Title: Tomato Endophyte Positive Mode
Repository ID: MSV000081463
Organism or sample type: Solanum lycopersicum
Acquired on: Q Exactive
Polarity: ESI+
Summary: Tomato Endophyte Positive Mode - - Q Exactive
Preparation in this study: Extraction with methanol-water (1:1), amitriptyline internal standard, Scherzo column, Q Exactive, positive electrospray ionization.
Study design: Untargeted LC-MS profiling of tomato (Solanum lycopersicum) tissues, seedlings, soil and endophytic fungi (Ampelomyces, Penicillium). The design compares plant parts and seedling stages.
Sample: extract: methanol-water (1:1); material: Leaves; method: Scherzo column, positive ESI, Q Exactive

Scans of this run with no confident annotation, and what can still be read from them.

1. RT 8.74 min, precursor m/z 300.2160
79.0545 (12, C6H7+), 81.0699 (21, C6H9+), 83.0494 (12, C5H7O+), 83.0858 (7, C6H11+), 91.0542 (40, C7H7+), 93.0699 (13, C7H9+), 95.0492 (66, C6H7O+), 95.0855 (11, C7H11+), 97.0647 (8, C6H9O+), 105.0700 (26, C8H9+), 107.0491 (23, C7H7O+), 107.0857 (12, C8H11+), 109.0649 (21, C7H9O+), 111.0442 (14, C6H7O2+), 117.0699 (9, C9H9+), 119.0855 (11, C9H11+), 121.1013 (7, C9H13+), 123.1169 (6, C9H15+), 129.0699 (34, C10H9+), 131.0856 (23, C10H11+), 133.0649 (9, C9H9O+), 133.1012 (45, C10H13+), 135.0805 (29, C9H11O+), 147.0440 (13, C9H7O2+), 147.1170 (29, C11H15+), 149.0962 (29, C10H13O+), 151.1118 (53, C10H15O+), 157.1012 (21, C12H13+), 165.1274 (7, C11H17O+), 175.1117 (53), 193.1224 (74), 236.1657 (6), 239.1652 (7), 254.2116 (6, C15H28NO2+ (CH2O2 lost)), 282.2063 (26, C16H28NO3+ (H2O lost)), 300.2165 (100, C16H30NO4+ (precursor))
What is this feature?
Tentative composition C16H30NO4+. This spectrum alone may not be enough to confirm it.

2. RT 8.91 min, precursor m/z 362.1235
81.0699 (5, C6H9+), 91.0542 (10, C7H7+), 93.0699 (6, C7H9+), 95.0491 (10, C6H7O+), 105.0699 (5, C8H9+), 107.0491 (5, C7H7O+), 109.0646 (4, C7H9O+), 111.0441 (3), 117.0699 (4), 121.0648 (48, C8H9O+), 127.0389 (5, C6H7O3+), 128.0620 (6), 129.0698 (44, C10H9+), 131.0855 (4, C10H11+), 133.1010 (8, C10H13+), 135.0802 (5, C9H11O+), 136.0617 (5), 138.0913 (12, C8H12NO+), 145.0284 (3), 145.0647 (31, C10H9O+), 147.1167 (4, C11H15+), 149.0961 (5, C10H13O+), 151.1117 (7, C10H15O+), 157.0648 (100, C11H9O+), 157.1003 (5, C12H13+), 162.1274 (5, C11H16N+), 175.0755 (4), 175.1117 (10, C12H15O+), 177.0548 (5, C10H9O3+), 190.0861 (5, C11H12NO2+), 193.1225 (11, C12H17O2+), 200.0706 (18, C12H10NO2+), 248.1643 (12), 264.1955 (5)
Best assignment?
Tentative composition C18H20NO7+.

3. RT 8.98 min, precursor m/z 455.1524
81.0355 (3), 85.0246 (2), 85.0304 (8), 97.0305 (3), 109.0306 (5), 109.1034 (2), 121.0669 (2), 121.1033 (2), 123.1190 (8), 127.0413 (5), 145.1037 (3), 147.1192 (3), 149.0986 (2), 165.0913 (2), 189.1300 (5), 207.0994 (9, C10H16NaO3+), 207.1380 (5, C13H19O2+), 235.0943 (8, C11H16NaO4+), 289.0526 (3, C9H14NaO9+), 351.1432 (3, C18H23O7+), 369.1520 (23, C16H26NaO8+ (C3H2O3 lost)), 411.1624 (62, C18H28NaO9+ (CO2 lost)), 455.1511 (100, C19H28NaO11+ (precursor))
Which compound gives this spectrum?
Tentative composition C19H28NaO11+.

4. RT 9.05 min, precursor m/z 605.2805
73.0286 (10, C3H5O2+), 79.0543 (34, C6H7+), 81.0337 (25, C5H5O+), 81.0699 (23, C6H9+), 83.0491 (11, C5H7O+), 85.0285 (48, C4H5O2+), 91.0390 (14, C3H7O3+), 91.0542 (31, C7H7+), 93.0699 (43, C7H9+), 95.0492 (16, C6H7O+), 95.0855 (18, C7H11+), 97.0284 (35, C5H5O2+), 99.0443 (9, C5H7O2+), 105.0699 (26, C8H9+), 107.0492 (11, C7H7O+), 107.0855 (13, C8H11+), 109.0283 (12, C6H5O2+), 117.0699 (11, C9H9+), 119.0856 (18, C9H11+), 121.0651 (9, C8H9O+), 127.0389 (23, C6H7O3+), 129.0697 (16, C10H9+), 131.0858 (11, C10H11+), 133.1013 (12, C10H13+), 143.0858 (10, C11H11+), 145.1013 (12, C11H13+), 147.1168 (34, C11H15+), 161.1324 (18, C12H17+), 163.0388 (9, C9H7O3+), 171.1167 (30, C13H15+), 189.1269 (14, C13H17O+), 207.1381 (33, C13H19O2+), 281.1743 (100, C16H25O4+), 287.1640 (9, C18H23O3+), 425.2173 (11, C22H33O8+), 447.3463 (15)
Best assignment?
Likely formula C28H44O14 ([M+H]+, ion C28H45O14+).

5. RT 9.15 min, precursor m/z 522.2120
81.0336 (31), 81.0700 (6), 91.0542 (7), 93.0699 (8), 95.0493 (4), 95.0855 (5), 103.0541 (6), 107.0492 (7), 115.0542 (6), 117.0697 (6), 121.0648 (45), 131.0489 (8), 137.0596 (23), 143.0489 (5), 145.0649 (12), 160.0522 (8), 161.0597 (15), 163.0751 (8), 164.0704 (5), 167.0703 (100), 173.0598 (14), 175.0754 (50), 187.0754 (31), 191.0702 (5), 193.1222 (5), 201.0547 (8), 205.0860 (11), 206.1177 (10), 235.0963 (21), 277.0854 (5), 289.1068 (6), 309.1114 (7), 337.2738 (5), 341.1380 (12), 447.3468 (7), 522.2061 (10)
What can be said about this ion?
Tentative formulas, best first: C29H32NO8+ (score 0.82, explains 100%). If C29H32NO8+: assigned ions: 341.1380 C20H21O5+, 309.1114 C19H17O4+, 289.1068 C16H17O5+, 277.0854 C18H13O3+, 235.0963 C13H15O4+, 206.1177 C12H16NO2+, 205.0860 C12H13O3+, 201.0547 C12H9O3+, 193.1222 C12H17O2+, 191.0702 C11H11O3+, 187.0754 C12H11O2+, 175.0754 C11H11O2+, 173.0598 C11H9O2+, 167.0703 C9H11O3+, 164.0704 C9H10NO2+, 163.0751 C10H11O2+, 161.0597 C10H9O2+, 145.0649 C10H9O+, 143.0489 C10H7O+, 137.0596 C8H9O2+, 131.0489 C9H7O+, 121.0648 C8H9O+, 117.0697 C9H9+, 115.0542 C9H7+, 107.0492 C7H7O+, 103.0541 C8H7+, 95.0855 C7H11+, 95.0493 C6H7O+, 93.0699 C7H9+, 91.0542 C7H7+, 81.0700 C6H9+, 81.0336 C5H5O+. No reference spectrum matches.

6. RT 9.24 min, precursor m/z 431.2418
79.0544 (47, C6H7+), 81.0337 (100, C5H5O+), 81.0700 (77, C6H9+), 83.0856 (24, C6H11+), 85.0285 (45, C4H5O2+), 91.0390 (20, C3H7O3+), 91.0543 (42, C7H7+), 93.0699 (65, C7H9+), 95.0491 (28, C6H7O+), 95.0856 (31, C7H11+), 97.0284 (37, C5H5O2+), 97.0648 (20, C6H9O+), 105.0699 (22, C8H9+), 107.0855 (40, C8H11+), 117.0699 (16, C9H9+), 119.0856 (37, C9H11+), 121.0648 (25, C8H9O+), 121.1012 (30, C9H13+), 127.0389 (23, C6H7O3+), 131.0857 (21, C10H11+), 133.1011 (16, C10H13+), 135.1167 (20, C10H15+), 137.0960 (17, C9H13O+), 149.1325 (61, C11H17+), 159.1169 (30, C12H15+), 165.0907 (19, C10H13O2+), 177.1275 (16, C12H17O+), 193.1223 (21, C12H17O2+), 195.1378 (40, C12H19O2+), 227.1071 (16, C15H15O2+), 269.1745 (73, C15H25O4+), 273.2209 (17, C19H29O+), 321.1840 (16, C22H25O2+), 339.1963 (42, C22H27O3+ (C3H8O3 lost)), 357.2065 (30, C22H29O4+ (C3H6O2 lost)), 431.2422 (76, C25H35O6+ (precursor))
Identity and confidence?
Tentative composition C25H35O6+.

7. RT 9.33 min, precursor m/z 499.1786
81.0699 (2), 85.0286 (3, C4H5O2+), 91.0541 (2), 93.0697 (2), 95.0491 (2, C6H7O+), 105.0697 (2), 121.0642 (2), 233.1152 (2, C12H18NaO3+), 233.1521 (2), 245.0618 (2), 251.1253 (19, C12H20NaO4+), 353.1199 (2), 373.1392 (3), 374.1425 (2), 413.1764 (7, C18H30NaO9+ (C3H2O3 lost)), 455.1871 (54, C20H32NaO10+ (CO2 lost)), 499.1764 (100, C21H32NaO12+ (precursor))
Identity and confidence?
Tentative composition C21H32NaO12+.

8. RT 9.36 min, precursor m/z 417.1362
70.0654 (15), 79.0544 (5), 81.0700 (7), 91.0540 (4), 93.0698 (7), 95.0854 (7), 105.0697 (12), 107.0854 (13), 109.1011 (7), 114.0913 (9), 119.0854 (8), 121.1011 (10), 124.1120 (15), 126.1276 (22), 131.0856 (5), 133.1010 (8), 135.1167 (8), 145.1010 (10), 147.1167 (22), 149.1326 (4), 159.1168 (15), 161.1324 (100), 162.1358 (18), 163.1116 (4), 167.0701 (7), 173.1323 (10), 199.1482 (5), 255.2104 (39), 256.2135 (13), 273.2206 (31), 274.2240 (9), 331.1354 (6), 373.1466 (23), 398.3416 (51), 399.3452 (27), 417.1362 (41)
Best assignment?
Neutral losses: CO2 to 373.1466. Small ions: 173.1323 C13H17+, 161.1324 C12H17+, 159.1168 C12H15+, 147.1167 C11H15+, 145.1010 C11H13+, 135.1167 C10H15+, 133.1010 C10H13+, 126.1276 C8H16N+, 124.1120 C8H14N+, 121.1011 C9H13+, 119.0854 C9H11+, 114.0913 C6H12NO+, 109.1011 C8H13+, 107.0854 C8H11+, 105.0697 C8H9+, 95.0854 C7H11+, 93.0698 C7H9+, 81.0700 C6H9+, 79.0544 C6H7+, 70.0654 C4H8N+. Commonly read as 70.0654 (proline immonium), though other structures fit. Formula: undetermined. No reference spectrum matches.

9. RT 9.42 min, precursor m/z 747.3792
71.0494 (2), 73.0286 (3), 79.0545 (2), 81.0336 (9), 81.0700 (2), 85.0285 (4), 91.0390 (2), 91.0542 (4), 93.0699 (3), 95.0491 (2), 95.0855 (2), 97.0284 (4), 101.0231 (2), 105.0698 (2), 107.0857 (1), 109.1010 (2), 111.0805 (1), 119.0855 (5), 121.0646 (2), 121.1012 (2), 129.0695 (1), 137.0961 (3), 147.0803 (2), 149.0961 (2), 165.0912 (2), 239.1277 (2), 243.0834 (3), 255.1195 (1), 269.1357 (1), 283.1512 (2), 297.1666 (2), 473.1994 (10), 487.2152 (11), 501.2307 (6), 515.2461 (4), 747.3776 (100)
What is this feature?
Small ions: 165.0912 C10H13O2+, 149.0961 C10H13O+, 137.0961 C9H13O+, 129.0695 C10H9+, 121.1012 C9H13+, 121.0646 C8H9O+, 119.0855 C9H11+, 111.0805 C7H11O+, 109.1010 C8H13+, 107.0857 C8H11+, 105.0698 C8H9+, 101.0231 C4H5O3+, 97.0284 C5H5O2+, 95.0855 C7H11+, 95.0491 C6H7O+, 93.0699 C7H9+, 91.0542 C7H7+, 91.0390 C3H7O3+, 85.0285 C4H5O2+, 81.0700 C6H9+, 81.0336 C5H5O+, 79.0545 C6H7+, 73.0286 C3H5O2+, 71.0494 C4H7O+. Commonly read as 91.0542 (benzyl or tropylium), though other structures fit. Formula: undetermined. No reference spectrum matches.

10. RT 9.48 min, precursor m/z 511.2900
79.0544 (55, C6H7+), 81.0336 (93, C5H5O+), 81.0700 (94, C6H9+), 83.0493 (24, C5H7O+), 85.0285 (30, C4H5O2+), 91.0542 (50, C7H7+), 93.0698 (62, C7H9+), 95.0492 (24, C6H7O+), 95.0855 (53, C7H11+), 97.0285 (48, C5H5O2+), 99.0440 (22, C5H7O2+), 105.0698 (50, C8H9+), 106.0651 (44), 107.0856 (51, C8H11+), 109.1012 (29, C8H13+), 114.0372 (24), 117.0698 (24, C9H9+), 119.0855 (49, C9H11+), 121.0648 (22, C8H9O+), 121.1012 (34, C9H13+), 127.0390 (28, C6H7O3+), 131.0856 (41, C10H11+), 133.1011 (48, C10H13+), 145.1011 (38, C11H13+), 147.1168 (38, C11H15+), 159.1166 (33, C12H15+), 160.0429 (60), 173.0449 (30, C7H9O5+), 275.2002 (67, C18H27O2+), 349.2375 (64, C21H33O4+), 413.2166 (26, C21H33O8+ (C6H10O lost)), 425.2169 (37, C22H33O8+ (C5H10O lost)), 447.3466 (27), 467.2272 (100, C24H35O9+ (C3H8 lost)), 493.2070 (30), 511.2879 (42, C27H43O9+ (precursor))
Annotation?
Tentative composition C27H43O9+.

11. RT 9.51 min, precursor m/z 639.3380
79.0544 (25, C6H7+), 81.0337 (100, C5H5O+), 81.0700 (28, C6H9+), 83.0493 (19, C5H7O+), 83.0857 (26, C6H11+), 85.0285 (23, C4H5O2+), 91.0543 (25, C7H7+), 93.0699 (17, C7H9+), 95.0492 (39, C6H7O+), 95.0854 (11, C7H11+), 97.0284 (16, C5H5O2+), 97.1013 (11, C7H13+), 105.0699 (27, C8H9+), 107.0856 (15, C8H11+), 109.0284 (24, C6H5O2+), 111.0440 (17, C6H7O2+), 111.0805 (14, C7H11O+), 119.0857 (22, C9H11+), 121.1013 (15, C9H13+), 127.0392 (12, C6H7O3+), 129.0699 (16, C10H9+), 131.0856 (18, C10H11+), 133.1013 (13, C10H13+), 147.1168 (24, C11H15+), 157.1013 (23, C12H13+), 175.1120 (21, C12H15O+), 193.1224 (61, C12H17O2+), 211.1329 (76, C12H19O3+), 227.1272 (10, C12H19O4+), 267.1589 (29, C15H23O4+), 285.1696 (16, C15H25O5+), 447.3471 (13, C28H47O4+), 459.2735 (15, C27H39O6+), 477.2856 (14, C27H41O7+), 495.2953 (15, C27H43O8+), 621.3282 (11, C33H49O11+ (H2O lost))
Identity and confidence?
Tentative composition C33H51O12+.

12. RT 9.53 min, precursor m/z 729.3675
71.0494 (1, C4H7O+), 73.0287 (3, C3H5O2+), 79.0544 (3, C6H7+), 83.0492 (1, C5H7O+), 83.0857 (2, C6H11+), 85.0285 (5, C4H5O2+), 91.0389 (2, C3H7O3+), 91.0543 (4, C7H7+), 93.0699 (2, C7H9+), 95.0490 (2, C6H7O+), 95.0856 (1, C7H11+), 97.0283 (4, C5H5O2+), 99.0442 (1, C5H7O2+), 101.0235 (1, C4H5O3+), 105.0699 (3, C8H9+), 107.0852 (1, C8H11+), 109.0286 (1, C6H5O2+), 111.0805 (1, C7H11O+), 119.0855 (2, C9H11+), 121.1012 (2, C9H13+), 127.0392 (1, C6H7O3+), 129.0700 (1, C10H9+), 131.0853 (2, C10H11+), 133.1015 (2, C10H13+), 147.1169 (3, C11H15+), 149.0962 (2, C10H13O+), 157.1013 (2, C12H13+), 175.1121 (1, C12H15O+), 193.1220 (3, C12H17O2+), 211.1329 (1, C12H19O3+), 243.0838 (2, C9H16NaO6+), 267.1599 (1, C15H23O4+), 283.1514 (4, C13H24NaO5+), 469.2046 (13, C21H34NaO10+), 501.2306 (13, C22H38NaO11+), 729.3668 (100, C34H58NaO15+ (precursor))
Best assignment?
Tentative composition C34H58NaO15+.

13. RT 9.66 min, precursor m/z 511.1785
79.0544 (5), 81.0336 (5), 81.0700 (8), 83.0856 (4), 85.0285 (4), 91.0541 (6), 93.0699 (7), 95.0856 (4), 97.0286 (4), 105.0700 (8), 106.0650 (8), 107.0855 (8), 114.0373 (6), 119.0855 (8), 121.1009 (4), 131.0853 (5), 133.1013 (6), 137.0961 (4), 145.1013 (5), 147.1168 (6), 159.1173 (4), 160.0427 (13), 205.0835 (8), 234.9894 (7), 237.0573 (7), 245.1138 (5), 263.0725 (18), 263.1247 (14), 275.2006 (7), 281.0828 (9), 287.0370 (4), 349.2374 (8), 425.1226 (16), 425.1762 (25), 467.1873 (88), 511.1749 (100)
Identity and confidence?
Small ions: 147.1168 C11H15+, 145.1013 C11H13+, 133.1013 C10H13+, 131.0853 C10H11+, 119.0855 C9H11+, 107.0855 C8H11+, 106.0650 C7H8N+, 105.0700 C8H9+, 95.0856 C7H11+, 93.0699 C7H9+, 91.0541 C7H7+, 85.0285 C4H5O2+, 81.0700 C6H9+, 81.0336 C5H5O+, 79.0544 C6H7+. Formula: undetermined. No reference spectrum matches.

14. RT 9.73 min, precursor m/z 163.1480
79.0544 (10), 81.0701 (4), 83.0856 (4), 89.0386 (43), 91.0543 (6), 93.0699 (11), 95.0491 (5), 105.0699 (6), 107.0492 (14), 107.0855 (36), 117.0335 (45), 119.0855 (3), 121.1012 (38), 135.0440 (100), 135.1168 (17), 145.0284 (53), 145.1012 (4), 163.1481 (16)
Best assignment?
Ion formula C12H19+; adduct and structure open.

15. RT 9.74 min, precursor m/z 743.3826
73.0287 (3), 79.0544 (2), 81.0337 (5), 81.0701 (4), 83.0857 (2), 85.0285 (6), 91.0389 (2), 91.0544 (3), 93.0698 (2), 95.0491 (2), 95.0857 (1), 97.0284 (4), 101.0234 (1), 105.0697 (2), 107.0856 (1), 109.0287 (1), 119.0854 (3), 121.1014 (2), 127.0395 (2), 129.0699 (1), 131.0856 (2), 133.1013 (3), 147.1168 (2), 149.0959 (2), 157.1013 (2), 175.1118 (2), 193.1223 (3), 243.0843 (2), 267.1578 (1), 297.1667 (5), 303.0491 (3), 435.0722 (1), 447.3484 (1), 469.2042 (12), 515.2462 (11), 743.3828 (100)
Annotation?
Small ions: 157.1013 C12H13+, 149.0959 C10H13O+, 147.1168 C11H15+, 133.1013 C10H13+, 131.0856 C10H11+, 129.0699 C10H9+, 127.0395 C6H7O3+, 121.1014 C9H13+, 119.0854 C9H11+, 109.0287 C6H5O2+, 107.0856 C8H11+, 105.0697 C8H9+, 101.0234 C4H5O3+, 97.0284 C5H5O2+, 95.0857 C7H11+, 95.0491 C6H7O+, 93.0698 C7H9+, 91.0544 C7H7+, 91.0389 C3H7O3+, 85.0285 C4H5O2+, 83.0857 C6H11+, 81.0701 C6H9+, 81.0337 C5H5O+, 79.0544 C6H7+, 73.0287 C3H5O2+. Commonly read as 91.0544 (benzyl or tropylium), though other structures fit. Tentative formulas, best first: C35H60NaO15+ (score 0.32, explains 100%). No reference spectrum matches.

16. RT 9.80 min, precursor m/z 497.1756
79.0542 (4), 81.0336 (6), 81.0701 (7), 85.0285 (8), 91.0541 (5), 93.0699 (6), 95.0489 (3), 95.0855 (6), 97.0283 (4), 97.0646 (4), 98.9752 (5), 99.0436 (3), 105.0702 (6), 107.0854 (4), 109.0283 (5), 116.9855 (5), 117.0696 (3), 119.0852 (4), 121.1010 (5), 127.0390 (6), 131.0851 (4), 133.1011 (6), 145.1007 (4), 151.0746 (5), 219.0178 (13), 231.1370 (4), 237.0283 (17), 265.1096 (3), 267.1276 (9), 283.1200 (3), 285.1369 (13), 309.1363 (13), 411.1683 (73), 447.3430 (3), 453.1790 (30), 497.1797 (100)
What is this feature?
Small ions: 145.1007 C11H13+, 133.1011 C10H13+, 131.0851 C10H11+, 127.0390 C6H7O3+, 121.1010 C9H13+, 119.0852 C9H11+, 109.0283 C6H5O2+, 107.0854 C8H11+, 105.0702 C8H9+, 97.0283 C5H5O2+, 95.0855 C7H11+, 93.0699 C7H9+, 91.0541 C7H7+, 85.0285 C4H5O2+, 81.0701 C6H9+, 81.0336 C5H5O+, 79.0542 C6H7+. Formula: undetermined. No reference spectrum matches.
